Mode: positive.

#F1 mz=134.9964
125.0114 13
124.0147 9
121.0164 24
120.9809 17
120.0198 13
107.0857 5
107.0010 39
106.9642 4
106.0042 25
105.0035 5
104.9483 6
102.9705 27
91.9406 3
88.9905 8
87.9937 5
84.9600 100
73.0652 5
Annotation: Reads as metal adduct ion. (p = 0.83). Observed at 24.2 min.

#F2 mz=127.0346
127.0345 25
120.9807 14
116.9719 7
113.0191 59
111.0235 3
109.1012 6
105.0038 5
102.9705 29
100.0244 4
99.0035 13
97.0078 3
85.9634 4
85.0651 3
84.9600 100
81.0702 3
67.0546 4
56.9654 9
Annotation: Neutral losses: C2H4 to 99.0035. Observed at 24.2 min.

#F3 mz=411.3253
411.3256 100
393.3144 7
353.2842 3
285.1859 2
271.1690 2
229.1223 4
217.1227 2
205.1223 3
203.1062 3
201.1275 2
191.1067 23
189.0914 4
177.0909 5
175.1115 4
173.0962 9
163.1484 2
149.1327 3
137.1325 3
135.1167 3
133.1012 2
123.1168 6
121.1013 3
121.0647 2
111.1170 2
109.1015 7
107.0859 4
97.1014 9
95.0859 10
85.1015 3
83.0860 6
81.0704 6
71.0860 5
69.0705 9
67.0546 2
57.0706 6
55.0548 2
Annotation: The ion is C28H43O2+. A better scan would help confirm this. (p = 0.96). Observed at 24.2 min.
Ranked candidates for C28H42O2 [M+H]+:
CC(C)C(C)CCC(C)C1CCC2C3=C(CCC21C)C1(C)CCC(=O)CC1=CC3=O (in silico), p=7%
CC(C)C(C)CCC(C)C1CCC2C3=CC(=O)C4=CC(=O)CCC4(C)C3CCC21C (in silico), p=4%
other, p=89%
Peak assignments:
411.3256 = precursor
353.2842 = C25H37O+ loss of C3H6O
285.1859 = C19H25O2+ loss of C9H18
271.1690 = C18H23O2+ loss of C10H20
229.1223 = C15H17O2+ loss of C13H26
217.1227 = C14H17O2+ loss of C14H26
205.1223 = C13H17O2+
203.1062 = C13H15O2+
201.1275 = C14H17O+
191.1067 = C12H15O2+
189.0914 = C12H13O2+
177.0909 = C11H13O2+
175.1115 = C12H15O+
173.0962 = C12H13O+
163.1484 = C12H19+
149.1327 = C11H17+
137.1325 = C10H17+
135.1167 = C10H15+
133.1012 = C10H13+
123.1168 = C9H15+
121.1013 = C9H13+
121.0647 = C8H9O+
111.1170 = C8H15+
109.1015 = C8H13+
107.0859 = C8H11+
97.1014 = C7H13+
95.0859 = C7H11+
85.1015 = C6H13+
83.0860 = C6H11+
81.0704 = C6H9+
71.0860 = C5H11+
69.0705 = C5H9+
67.0546 = C5H7+
57.0706 = C4H9+
55.0548 = C4H7+

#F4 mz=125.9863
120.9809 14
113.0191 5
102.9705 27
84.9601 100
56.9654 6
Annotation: Likely calcium adduct ion: CaC3H4NO2+. (p = 0.65). Observed at 24.2 min.

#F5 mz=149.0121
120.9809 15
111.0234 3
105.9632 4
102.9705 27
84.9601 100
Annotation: Likely calcium adduct ion: CaC3H9O4+. (p = 0.72). Observed at 24.2 min.

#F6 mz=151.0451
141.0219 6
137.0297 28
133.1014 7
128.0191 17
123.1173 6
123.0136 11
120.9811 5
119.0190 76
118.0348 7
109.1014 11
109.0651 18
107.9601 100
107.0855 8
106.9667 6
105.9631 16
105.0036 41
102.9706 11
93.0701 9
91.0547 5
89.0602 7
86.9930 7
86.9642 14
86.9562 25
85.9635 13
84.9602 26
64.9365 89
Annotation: Neutral losses: C2H4 to 123.0136, CH4O to 119.0190, C2H6O to 105.0036. Low-mass fragments fit 91.0547 C7H7+. Observed at 24.2 min.

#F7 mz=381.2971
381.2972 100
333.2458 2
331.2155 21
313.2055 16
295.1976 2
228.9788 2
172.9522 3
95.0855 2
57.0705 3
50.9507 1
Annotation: The ion is C21H42NaO4+. This ion alone may not settle the call. Observed at 24.3 min.

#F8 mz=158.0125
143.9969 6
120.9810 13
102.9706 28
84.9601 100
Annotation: Likely calcium adduct ion: CaC4H8NO3+. (p = 0.67). Observed at 24.3 min.

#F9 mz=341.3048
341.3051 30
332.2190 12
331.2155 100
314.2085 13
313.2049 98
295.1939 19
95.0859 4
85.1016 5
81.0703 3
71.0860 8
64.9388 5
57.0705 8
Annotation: The ion is C21H41O3+. This ion alone may not settle the call. Some main peaks are unassigned, so the spectrum may be mixed. Observed at 24.3 min.

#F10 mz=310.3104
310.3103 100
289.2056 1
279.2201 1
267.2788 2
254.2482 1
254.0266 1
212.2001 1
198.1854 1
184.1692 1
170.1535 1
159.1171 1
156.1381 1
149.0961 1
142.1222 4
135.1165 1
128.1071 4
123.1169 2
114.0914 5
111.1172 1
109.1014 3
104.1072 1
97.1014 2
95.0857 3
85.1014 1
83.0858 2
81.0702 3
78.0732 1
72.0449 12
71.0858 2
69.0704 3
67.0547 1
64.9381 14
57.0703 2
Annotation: The ion is C20H40NO+. (p = 0.97). Observed at 24.3 min.
Peak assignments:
310.3103 = precursor
254.2482 = C16H32NO+ loss of C4H8
198.1854 = C12H24NO+ loss of C8H16
184.1692 = C11H22NO+ loss of C9H18
170.1535 = C10H20NO+ loss of C10H20
156.1381 = C9H18NO+ loss of C11H22
142.1222 = C8H16NO+ loss of C12H24
135.1165 = C10H15+ loss of C10H25NO
128.1071 = C7H14NO+ loss of C13H26
123.1169 = C9H15+ loss of C11H25NO
114.0914 = C6H12NO+ loss of C14H28
111.1172 = C8H15+ loss of C12H25NO
109.1014 = C8H13+
104.1072 = C5H14NO+
97.1014 = C7H13+
95.0857 = C7H11+
85.1014 = C6H13+
83.0858 = C6H11+
81.0702 = C6H9+
72.0449 = C3H6NO+
71.0858 = C5H11+
69.0704 = C5H9+
67.0547 = C5H7+
57.0703 = C4H9+

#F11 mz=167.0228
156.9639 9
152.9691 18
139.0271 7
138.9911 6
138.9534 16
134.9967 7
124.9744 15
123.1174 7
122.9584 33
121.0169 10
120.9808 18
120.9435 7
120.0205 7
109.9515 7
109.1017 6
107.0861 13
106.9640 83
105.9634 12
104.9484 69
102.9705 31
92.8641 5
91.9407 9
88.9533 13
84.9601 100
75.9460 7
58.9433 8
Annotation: Reads as inorganic or metal-containing ion. (p = 0.80). Observed at 24.3 min.

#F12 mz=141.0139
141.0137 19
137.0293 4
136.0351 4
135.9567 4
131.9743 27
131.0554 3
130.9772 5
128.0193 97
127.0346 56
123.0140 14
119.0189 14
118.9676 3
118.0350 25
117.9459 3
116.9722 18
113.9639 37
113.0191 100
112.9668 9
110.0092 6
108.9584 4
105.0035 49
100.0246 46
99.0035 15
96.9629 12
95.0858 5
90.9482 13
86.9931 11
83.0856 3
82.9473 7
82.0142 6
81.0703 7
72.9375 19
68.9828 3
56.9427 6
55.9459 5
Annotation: Reads as inorganic or metal-containing ion. A better scan would help confirm this. (p = 0.78). Observed at 24.3 min.

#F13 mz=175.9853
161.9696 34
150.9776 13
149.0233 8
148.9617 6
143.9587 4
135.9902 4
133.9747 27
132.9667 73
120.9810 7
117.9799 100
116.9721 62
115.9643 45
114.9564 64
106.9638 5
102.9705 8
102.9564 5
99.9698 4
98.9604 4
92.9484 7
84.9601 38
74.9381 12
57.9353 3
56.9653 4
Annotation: Reads as inorganic or metal-containing ion. (p = 0.80). Observed at 24.3 min.

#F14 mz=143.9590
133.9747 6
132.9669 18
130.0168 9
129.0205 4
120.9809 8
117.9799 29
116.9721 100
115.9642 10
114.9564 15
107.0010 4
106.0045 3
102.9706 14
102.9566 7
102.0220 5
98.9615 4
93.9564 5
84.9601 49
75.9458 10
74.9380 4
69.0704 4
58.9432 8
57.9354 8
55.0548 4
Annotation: Reads as inorganic or metal-containing ion. (p = 0.80). Observed at 24.3 min.

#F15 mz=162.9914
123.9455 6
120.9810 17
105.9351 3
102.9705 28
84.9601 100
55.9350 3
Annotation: Reads as inorganic or metal-containing ion. (p = 0.80). Observed at 24.3 min.

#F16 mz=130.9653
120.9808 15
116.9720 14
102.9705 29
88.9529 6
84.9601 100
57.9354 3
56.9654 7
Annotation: Reads as inorganic or metal-containing ion. (p = 0.80). Observed at 24.3 min.

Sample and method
Sample origin: Pavona decussata
Instrument: ThermoTM Q-ExactiveTM mass spectrometer
Preparation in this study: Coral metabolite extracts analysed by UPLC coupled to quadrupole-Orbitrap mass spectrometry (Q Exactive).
Material: coral
Project: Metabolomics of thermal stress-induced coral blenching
